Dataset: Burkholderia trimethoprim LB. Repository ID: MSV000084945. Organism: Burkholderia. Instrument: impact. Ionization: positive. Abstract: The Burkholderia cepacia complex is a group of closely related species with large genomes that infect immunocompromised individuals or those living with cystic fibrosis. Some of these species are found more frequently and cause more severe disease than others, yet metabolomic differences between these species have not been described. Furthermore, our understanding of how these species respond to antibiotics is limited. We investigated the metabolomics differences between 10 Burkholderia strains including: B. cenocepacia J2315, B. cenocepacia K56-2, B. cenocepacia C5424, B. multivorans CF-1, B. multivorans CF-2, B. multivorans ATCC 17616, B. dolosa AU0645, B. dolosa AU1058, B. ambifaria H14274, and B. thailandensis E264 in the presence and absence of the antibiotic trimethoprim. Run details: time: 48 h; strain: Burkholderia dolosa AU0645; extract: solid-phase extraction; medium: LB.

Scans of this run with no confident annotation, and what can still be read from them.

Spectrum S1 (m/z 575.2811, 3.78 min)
575.2805:100[precursor] 70.0643:60[C4H8N+] 120.0802:45[C8H10N+] 331.1614:35[C13H23N4O6+] 183.1493:22[C10H19N2O+] 110.0711:21[C5H8N3+] 217.1323:19[C11H15N5+•] 226.1199:19[C12H18O4+•] 223.1555:18[C11H19N4O+] 428.2150:16 245.1279:13[C14H17N2O2+] 211.1438:12[C11H19N2O2+] 126.0553:8[C6H8NO2+] 234.1076:8[C8H16N3O5+] 216.0979:7[C8H14N3O4+] 98.0601:7[C5H8NO+] 251.1496:6 217.0822:6 178.1346:6 332.1672:5 314.1340:5[C13H20N3O6+] 121.0837:5 314.1707:5[C14H24N3O5+] 86.0958:5[C5H12N+] 101.0706:5[C4H9N2O+] 195.1118:5[C10H15N2O2+] 266.1211:5 326.2071:4[C16H28N3O4+]
Interpretation: Likely NC(=O)CCC(NC(=O)C1CCCN1C(=O)C1CCCN1C(=O)C(N)Cc1ccccc1)C(=O)NC(CO)C(=O)O or a close isomer (C27H38N6O8, [M+H]+). Likely class: Polypeptides.
Candidates for C27H38N6O8 [M+H]+, with the chance of each: NC(=O)CCC(NC(=O)C1CCCN1C(=O)C1CCCN1C(=O)C(N)Cc1ccccc1)C(=O)NC(CO)C(=O)O, p=75%; something else, p=25%

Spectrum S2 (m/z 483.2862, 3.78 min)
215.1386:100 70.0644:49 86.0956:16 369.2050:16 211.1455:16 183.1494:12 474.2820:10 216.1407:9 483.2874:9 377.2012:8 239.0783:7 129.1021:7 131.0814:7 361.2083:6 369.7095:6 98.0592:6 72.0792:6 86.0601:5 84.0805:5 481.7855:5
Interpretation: Low-mass fragments fit 131.0814 C5H11N2O2+, 129.1021 C6H13N2O+, 86.0601 C4H8NO+, 84.0805 C5H10N+, 70.0644 C4H8N+. Often a marker: 70.0644 (proline immonium); isomers are possible.

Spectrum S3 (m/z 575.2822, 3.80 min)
575.2814:100[precursor] 70.0643:48[C4H8N+] 120.0807:36[C8H10N+] 331.1620:29 223.1549:20[C11H19N4O+] 183.1499:19[C10H19N2O+] 110.0713:18[C5H8N3+] 217.1338:18[C13H17N2O+] 226.1175:17[C10H16N3O3+] 428.2149:14 245.1289:12[C14H17N2O2+] 211.1453:9 217.0823:8 98.0601:7[C5H8NO+] 178.1329:7[C10H16N3+] 251.1511:7[C14H21NO3+•] 198.1262:6 126.0551:6[C6H8NO2+] 235.1185:6[C11H15N4O2+] 216.0995:6 234.1085:5[C8H16N3O5+] 332.1674:5 218.1374:5 229.1554:5[C11H21N2O3+] 195.1138:5 116.0699:4[C5H10NO2+] 326.2094:4 115.0860:4[C5H11N2O+]
Interpretation: Likely NC(=O)CCC(NC(=O)C1CCCN1C(=O)C1CCCN1C(=O)C(N)Cc1ccccc1)C(=O)NC(CO)C(=O)O or a close isomer (C27H38N6O8, [M+H]+). Likely class: Polypeptides.
Candidates for C27H38N6O8 [M+H]+, with the chance of each: NC(=O)CCC(NC(=O)C1CCCN1C(=O)C1CCCN1C(=O)C(N)Cc1ccccc1)C(=O)NC(CO)C(=O)O, p=75%; something else, p=25%

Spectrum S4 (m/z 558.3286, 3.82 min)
360.1921:100[C19H26N3O4+ (loss of C10H18N2O2)] 263.1393:66[C14H19N2O3+] 70.0646:31[C4H8N+] 361.1945:21 245.1133:14[C10H17N2O5+] 558.3268:9[precursor] 246.1162:8 171.1494:8[C9H19N2O+] 264.1442:7 229.1545:6[C11H21N2O3+] 126.0542:5[C6H8NO2+] 120.0802:5[C8H10N+] 98.0598:5[C5H8NO+] 72.0802:4[C4H10N+]
Interpretation: Likely CC(C)C(N)C(=O)NC(C(=O)N1CCCC1C(=O)N1CCCC1C(=O)NC(Cc1ccccc1)C(=O)O)C(C)C or a close isomer (C29H43N5O6, [M+H]+). Likely class: Polypeptides.
Candidates for C29H43N5O6 [M+H]+, with the chance of each: CC(C)C(N)C(=O)NC(C(=O)N1CCCC1C(=O)N1CCCC1C(=O)NC(Cc1ccccc1)C(=O)O)C(C)C, p=78%; something else, p=22%

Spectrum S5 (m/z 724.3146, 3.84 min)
724.3121:100[precursor] 217.0825:41 185.0921:33[C8H13N2O3+] 120.0805:26[C8H10N+] 437.2032:23[C20H29N4O7+] 253.1186:18 70.0644:18[C4H8N+] 167.0817:17[C8H11N2O2+] 157.0973:17[C7H13N2O2+] 235.1080:15[C12H15N2O3+] 288.1186:14[C11H18N3O6+] 314.1493:12[C17H20N3O3+] 207.1130:11[C11H15N2O2+] 189.0876:10 256.1301:8[C12H14N7+] 169.0974:7[C8H13N2O2+] 332.1616:6[C18H18N7+] 722.4092:6 721.4084:6 238.1186:5[C11H16N3O3+] 340.1497:5[C15H22N3O6+] 438.2057:5 322.1389:5[C15H20N3O5+] 141.1019:4[C7H13N2O+] 218.0846:4 312.1199:4 200.1396:4[C9H18N3O2+] 171.0759:4[C7H11N2O3+]
Interpretation: C31H46N7O13+; most likely C31H45N7O13 as [M+H]+. No structure assigned.

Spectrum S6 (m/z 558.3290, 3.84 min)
360.1920:100[C19H26N3O4+ (loss of C10H18N2O2)] 263.1392:57[C14H19N2O3+] 70.0646:25[C4H8N+] 361.1960:19 245.1141:15 558.3298:12[precursor] 246.1169:9 264.1422:8 120.0807:6[C8H10N+] 171.1488:6[C9H19N2O+] 136.0765:5[C8H10NO+] 229.1552:5[C11H21N2O3+] 126.0548:5[C6H8NO2+] 72.0804:5[C4H10N+]
Interpretation: Likely CC(C)C(N)C(=O)NC(C(=O)N1CCCC1C(=O)N1CCCC1C(=O)NC(Cc1ccccc1)C(=O)O)C(C)C or a close isomer (C29H43N5O6, [M+H]+). Likely class: Polypeptides.
Candidates for C29H43N5O6 [M+H]+, with the chance of each: CC(C)C(N)C(=O)NC(C(=O)N1CCCC1C(=O)N1CCCC1C(=O)NC(Cc1ccccc1)C(=O)O)C(C)C, p=78%; something else, p=22%

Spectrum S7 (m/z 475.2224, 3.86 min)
369.2059:100 229.1548:97[C11H21N2O3+] 70.0644:36[C4H8N+] 369.7073:36 267.1111:22[C8H19N4O4S+] 86.0595:21[C4H8NO+] 131.0815:16[C5H11N2O2+] 211.1439:13[C11H19N2O2+] 171.0762:12[C7H11N2O3+] 230.1574:12 72.0802:11[C4H10N+] 465.2314:10 370.2086:10 114.0549:10[C5H8NO2+] 97.1009:9[C7H13+] 89.1068:9[C4H13N2+] 247.1763:8[C10H23N4O3+] 113.0707:7[C5H9N2O+] 360.1988:7 219.0802:7 245.1268:7 334.2087:6 378.1268:5 475.2248:5[precursor] 184.1456:5 210.0809:5 298.1572:5[C14H24N3O2S+ (loss of C6H11NO5)] 354.2037:5
Interpretation: C20H35N4O7S+; most likely C20H34N4O7S as [M+H]+. No structure assigned.

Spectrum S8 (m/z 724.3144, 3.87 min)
724.3129:100[precursor] 217.0829:32[C9H9N6O+] 185.0926:30[C8H13N2O3+] 70.0643:24[C4H8N+] 437.2034:24[C20H29N4O7+] 167.0819:23[C8H11N2O2+] 120.0809:22[C8H10N+] 157.0963:18[C7H13N2O2+] 200.1391:17[C9H18N3O2+] 722.4095:15 253.1192:14[C13H13N6+] 721.4049:14 207.1126:12[C11H15N2O2+] 235.1079:11[C12H15N2O3+] 288.1207:11[C12H14N7O2+] 314.1497:11[C17H20N3O3+] 182.1293:9[C9H16N3O+] 438.2066:8 131.0824:7 189.0877:6 619.2734:6 231.1810:6[C10H23N4O2+] 238.1179:6[C11H16N3O3+] 322.1407:6 256.1302:6[C12H14N7+] 169.0967:5[C8H13N2O2+] 332.1606:5 86.0589:4
Interpretation: C31H46N7O13+; most likely C31H45N7O13 as [M+H]+. No structure assigned.
Candidates for C31H45N7O13 [M+H]+, with the chance of each: CC(NC(=O)C(CCC(=O)O)NC(=O)C(N)CO)C(=O)N1CCCC1C(=O)NC(CO)C(=O)NC(Cc1ccccc1)C(=O)NC(CO)C(=O)O (in silico), p=10%; something else, p=90%

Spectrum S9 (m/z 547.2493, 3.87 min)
547.2484:100[precursor] 419.1914:36[C20H27N4O6+ (loss of C5H8N2O2)] 70.0643:20[C4H8N+] 159.0918:18[C10H11N2+] 502.2276:14[C24H32N5O7+ (loss of CH3NO)] 322.1382:12 302.1501:9[C16H20N3O3+] 246.1445:9[C10H20N3O4+] 86.0962:8[C5H12N+] 170.0587:7[C9H6N4+•] 276.1319:7 130.0660:6 266.1125:6[C12H16N3O4+] 110.0710:6[C5H8N3+] 285.1243:5 420.1961:5 304.1267:5 183.1486:5[C10H19N2O+] 503.2308:5 530.2217:5 229.1172:4[C10H17N2O4+] 217.1331:4[C13H17N2O+] 300.1931:4 143.1176:4[C7H15N2O+] 101.0706:4[C4H9N2O+] 120.0820:4 116.0700:3[C5H10NO2+] 133.0607:3[C4H9N2O3+]
Interpretation: C25H35N6O8+; most likely C25H34N6O8 as [M+H]+. No structure assigned. A better scan would help confirm this.
Candidates for C25H34N6O8 [M+H]+, with the chance of each: CC(C)C(NC(=O)C(CCC(N)=O)NC(=O)C(CC(=O)O)NC(=O)C(N)Cc1c[nH]c2ccccc12)C(=O)O (in silico), p=16%; something else, p=84%

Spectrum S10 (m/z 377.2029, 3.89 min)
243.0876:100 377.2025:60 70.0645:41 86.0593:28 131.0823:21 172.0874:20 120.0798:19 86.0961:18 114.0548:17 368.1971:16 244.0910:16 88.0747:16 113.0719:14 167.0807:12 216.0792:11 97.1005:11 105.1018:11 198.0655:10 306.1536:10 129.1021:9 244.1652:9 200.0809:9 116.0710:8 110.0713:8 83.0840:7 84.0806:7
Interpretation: Low-mass fragments fit 129.1021 C6H13N2O+, 116.0710 C5H10NO2+, 114.0548 C5H8NO2+, 110.0713 C5H8N3+, 105.1018 C4H13N2O+, 97.1005 C7H13+, 86.0961 C5H12N+, 86.0593 C4H8NO+, 84.0806 C5H10N+, 70.0645 C4H8N+. Often a marker: 86.0961 (leucine or isoleucine immonium), 70.0645 (proline immonium); isomers are possible.

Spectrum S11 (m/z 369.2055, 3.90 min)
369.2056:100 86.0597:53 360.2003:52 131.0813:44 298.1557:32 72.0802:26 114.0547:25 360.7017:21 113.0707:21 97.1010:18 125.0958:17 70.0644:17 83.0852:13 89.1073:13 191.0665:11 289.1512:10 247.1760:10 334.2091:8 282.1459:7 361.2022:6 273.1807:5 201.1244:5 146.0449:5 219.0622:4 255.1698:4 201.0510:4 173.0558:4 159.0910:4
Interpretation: Low-mass fragments fit 159.0910 C10H11N2+, 146.0449 C5H8NO4+, 131.0813 C5H11N2O2+, 125.0958 C8H13O+, 114.0547 C5H8NO2+, 113.0707 C5H9N2O+, 97.1010 C7H13+, 89.1073 C4H13N2+, 86.0597 C4H8NO+, 83.0852 C6H11+, 72.0802 C4H10N+, 70.0644 C4H8N+. Often a marker: 70.0644 (proline immonium); isomers are possible.

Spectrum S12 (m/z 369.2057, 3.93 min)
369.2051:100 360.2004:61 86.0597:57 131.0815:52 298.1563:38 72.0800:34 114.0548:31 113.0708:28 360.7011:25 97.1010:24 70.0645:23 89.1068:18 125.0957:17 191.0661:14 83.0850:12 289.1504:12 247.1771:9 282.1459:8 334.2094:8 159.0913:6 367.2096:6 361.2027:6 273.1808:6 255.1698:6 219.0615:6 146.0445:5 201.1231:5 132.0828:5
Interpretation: Low-mass fragments fit 159.0913 C10H11N2+, 131.0815 C5H11N2O2+, 125.0957 C8H13O+, 114.0548 C5H8NO2+, 113.0708 C5H9N2O+, 97.1010 C7H13+, 89.1068 C4H13N2+, 86.0597 C4H8NO+, 83.0850 C6H11+, 70.0645 C4H8N+. Often a marker: 70.0645 (proline immonium); isomers are possible.

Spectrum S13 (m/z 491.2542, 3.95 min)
245.1290:100[C14H17N2O2+] 263.1392:52[C14H19N2O3+] 70.0646:27[C4H8N+] 246.1321:26 369.2059:23[C15H33N2O6S+ (loss of C6H6N2O)] 120.0808:16[C8H10N+] 369.7065:11 264.1425:9 72.0801:6[C4H10N+] 86.0597:5[C4H8NO+] 217.1339:5[C13H17N2O+] 154.0736:4
Interpretation: Tentative composition C21H39N4O7S+. This spectrum alone may not be enough to confirm it.

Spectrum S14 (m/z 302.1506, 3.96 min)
159.0919:100[C10H11N2+ (loss of C6H9NO3)] 285.1237:58[C16H17N2O3+ (loss of NH3)] 132.0807:36[C9H10N+ (loss of C7H10N2O3)] 70.0646:25[C4H8N+] 283.1079:23 302.1517:23[precursor] 170.0606:18[C11H8NO+ (loss of C5H12N2O2)] 130.0657:16[C9H8N+ (loss of C7H12N2O3)] 211.0866:15[C13H11N2O+ (loss of C3H9NO2)] 116.0704:15[C5H10NO2+ (loss of C11H10N2O)] 84.0803:12[C5H10N+] 144.0810:12[C10H10N+ (loss of C6H10N2O3)] 114.0545:12[C5H8NO2+ (loss of C11H12N2O)] 286.1259:11 86.0959:11[C5H12N+] 171.0761:9[C7H11N2O3+ (loss of C9H9N)] 171.1004:9 142.0644:9[C10H8N+ (loss of C6H12N2O3)] 160.0943:8 244.1652:7 167.0606:7[C11H7N2+ (loss of C5H13NO3)] 120.0806:6[C8H10N+ (loss of C8H10N2O3)] 129.1024:6[C6H13N2O+ (loss of C10H7NO2)] 284.1117:5
Interpretation: Likely trp-pro, NC(Cc1c[nH]c2ccccc12)C(=O)N1CCCC1C(=O)O or a close isomer (C16H19N3O3, [M+H]+). Likely class: Carboxylic acids and derivatives.
Candidates for C16H19N3O3 [M+H]+, with the chance of each: trp-pro, NC(Cc1c[nH]c2ccccc12)C(=O)N1CCCC1C(=O)O, p=84%; something else, p=16%

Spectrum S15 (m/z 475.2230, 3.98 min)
229.1551:100[C11H21N2O3+] 267.1103:42[C13H17NO5+•] 70.0645:30[C4H8N+] 245.1299:17 369.2059:14 354.2007:14[C17H28N3O5+ (loss of C3H7NO2S)] 230.1583:13 171.0767:12[C7H11N2O3+] 184.1446:12[C9H18N3O+] 219.0798:8 131.0818:6[C5H11N2O2+] 86.0598:5[C4H8NO+] 475.2264:5[precursor] 369.7070:5 72.0799:5[C4H10N+] 354.7018:5 120.0811:4[C8H10N+]
Interpretation: C20H35N4O7S+; most likely C20H34N4O7S as [M+H]+. No structure assigned.

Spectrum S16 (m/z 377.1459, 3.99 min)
377.1465:100[precursor] 243.0879:44[C12H11N4O2+ (loss of C5H10O4)] 216.0873:18[C9H14NO5+ (loss of C8H7N3O)] 172.0878:18[C12H12O+•] 70.0644:14[C4H8N+] 244.0904:8 198.0671:7[C13H10O2+•] 200.0815:6[C11H10N3O+ (loss of C6H11NO5)] 86.0962:6[C5H12N+] 86.0595:6[C4H8NO+] 167.0812:5[C8H11N2O2+] 368.1951:5 120.0808:5[C8H10N+] 244.1660:4 131.0817:4[C5H11N2O2+] 84.0441:3[C4H6NO+] 114.0541:3[C5H8NO2+] 84.0811:3[C5H10N+] 217.0886:3 72.0809:3[C4H10N+] 88.0750:3[C4H10NO+] 97.1021:3 110.0721:3
Interpretation: [M+H]+ of C17H20N4O6; best candidate, uncertain: Riboflavin, Cc1cc2nc3c(=O)[nH]c(=O)nc-3n(CC(O)C(O)C(O)CO)c2cc1C. Likely class: Pteridines and derivatives.
Candidates for C17H20N4O6 [M+H]+, with the chance of each: Riboflavin, Cc1cc2nc3c(=O)[nH]c(=O)nc-3n(CC(O)C(O)C(O)CO)c2cc1C, p=65%; Cc1cc2nc3[nH]c(=O)n(CC(O)C(O)C(O)CO)c(=O)c3nc2cc1C, p=10%; Cc1cccc2c1nc1c(=O)n(C)c(=O)nc-1n2CC(O)C(O)C(O)CO, p=5%; Cc1cc2nc(-c3nnco3)c(=O)n(CC(O)C(O)C(O)CO)c2cc1C, p=4%; something else, p=16%

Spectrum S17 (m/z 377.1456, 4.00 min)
377.1452:100[precursor] 243.0875:51[C12H11N4O2+ (loss of C5H10O4)] 216.0867:18[C9H14NO5+ (loss of C8H7N3O)] 172.0867:15[C10H10N3+] 70.0641:13[C4H8N+] 198.0664:9[C11H8N3O+ (loss of C6H13NO5)] 244.0898:7 200.0818:6[C11H10N3O+ (loss of C6H11NO5)] 86.0592:5[C4H8NO+] 120.0808:5[C8H10N+] 86.0959:4[C5H12N+] 131.0805:4[C5H11N2O2+] 114.0545:3[C5H8NO2+] 217.0914:3 167.0839:3 84.0796:3 244.1638:3 88.0751:3[C4H10NO+] 129.1013:3[C6H13N2O+] 72.0797:2 97.1001:2[C7H13+]
Interpretation: [M+H]+ of C17H20N4O6; best candidate, uncertain: Riboflavin, Cc1cc2nc3c(=O)[nH]c(=O)nc-3n(CC(O)C(O)C(O)CO)c2cc1C. Likely class: Pteridines and derivatives.
Candidates for C17H20N4O6 [M+H]+, with the chance of each: Riboflavin, Cc1cc2nc3c(=O)[nH]c(=O)nc-3n(CC(O)C(O)C(O)CO)c2cc1C, p=67%; Cc1cc2nc3[nH]c(=O)n(CC(O)C(O)C(O)CO)c(=O)c3nc2cc1C, p=10%; Cc1cccc2c1nc1c(=O)n(C)c(=O)nc-1n2CC(O)C(O)C(O)CO, p=5%; Cc1cc2nc(-c3nnco3)c(=O)n(CC(O)C(O)C(O)CO)c2cc1C, p=4%; something else, p=14%

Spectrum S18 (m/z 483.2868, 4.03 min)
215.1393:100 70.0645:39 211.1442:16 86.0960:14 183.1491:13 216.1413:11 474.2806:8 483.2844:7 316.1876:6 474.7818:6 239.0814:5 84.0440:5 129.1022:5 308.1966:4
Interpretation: Low-mass fragments fit 86.0960 C5H12N+, 70.0645 C4H8N+. Often a marker: 70.0645 (proline immonium); isomers are possible.

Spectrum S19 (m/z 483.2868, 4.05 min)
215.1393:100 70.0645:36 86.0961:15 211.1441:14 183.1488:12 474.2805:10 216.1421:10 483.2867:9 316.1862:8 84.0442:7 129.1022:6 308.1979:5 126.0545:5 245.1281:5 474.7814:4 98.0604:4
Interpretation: Low-mass fragments fit 129.1022 C6H13N2O+, 126.0545 C6H8NO2+, 86.0961 C5H12N+, 84.0442 C4H6NO+, 70.0645 C4H8N+. Often a marker: 86.0961 (leucine or isoleucine immonium), 70.0645 (proline immonium); isomers are possible.
